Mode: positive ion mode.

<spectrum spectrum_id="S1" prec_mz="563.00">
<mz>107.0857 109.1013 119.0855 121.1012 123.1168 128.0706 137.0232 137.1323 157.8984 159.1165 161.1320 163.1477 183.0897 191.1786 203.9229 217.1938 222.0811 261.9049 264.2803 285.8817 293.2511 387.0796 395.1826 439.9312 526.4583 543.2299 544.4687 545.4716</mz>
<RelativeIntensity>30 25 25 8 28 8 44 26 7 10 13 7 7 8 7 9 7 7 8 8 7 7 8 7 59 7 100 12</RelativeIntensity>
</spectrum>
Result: By mass alone: 163.1477 C12H19+, 161.1320 C12H17+, 159.1165 C12H15+, 137.1323 C10H17+, 128.0706 C6H10NO2+, 123.1168 C9H15+, 121.1012 C9H13+, 119.0855 C9H11+, 109.1013 C8H13+, 107.0857 C8H11+.

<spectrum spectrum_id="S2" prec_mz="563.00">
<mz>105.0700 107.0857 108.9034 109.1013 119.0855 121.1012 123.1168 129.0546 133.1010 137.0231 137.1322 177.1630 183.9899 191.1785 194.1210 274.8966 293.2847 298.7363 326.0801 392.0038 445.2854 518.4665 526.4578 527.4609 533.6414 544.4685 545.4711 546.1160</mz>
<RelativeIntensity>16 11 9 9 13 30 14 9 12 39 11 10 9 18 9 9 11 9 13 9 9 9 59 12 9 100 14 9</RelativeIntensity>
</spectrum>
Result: By mass alone: 137.1322 C10H17+, 137.0231 C7H5O3+, 133.1010 C10H13+, 129.0546 C6H9O3+, 123.1168 C9H15+, 121.1012 C9H13+, 119.0855 C9H11+, 109.1013 C8H13+, 107.0857 C8H11+, 105.0700 C8H9+.

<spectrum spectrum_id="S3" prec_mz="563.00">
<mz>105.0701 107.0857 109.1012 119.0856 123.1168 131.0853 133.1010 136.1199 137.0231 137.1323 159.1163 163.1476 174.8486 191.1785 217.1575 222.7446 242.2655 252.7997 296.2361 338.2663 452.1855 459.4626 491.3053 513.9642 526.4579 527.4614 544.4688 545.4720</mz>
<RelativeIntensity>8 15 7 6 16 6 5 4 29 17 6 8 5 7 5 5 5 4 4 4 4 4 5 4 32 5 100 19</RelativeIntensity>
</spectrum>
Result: By mass alone: 163.1476 C12H19+, 137.1323 C10H17+, 133.1010 C10H13+, 131.0853 C10H11+, 123.1168 C9H15+, 119.0856 C9H11+, 109.1012 C8H13+, 107.0857 C8H11+, 105.0701 C8H9+.

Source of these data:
Source: Bathymodiolus puteoserpentis
Run details: method: AP-MALDI imaging, DHB matrix, positive mode
Title: MetaboLights MTBLS805 - GNPS Spatial metabolomics of in situ, host-microbe interactions (On-tissue MALDI imaging MS/MS assay)
Keywords: GNPS Metabolomics MetaboLights
Accession: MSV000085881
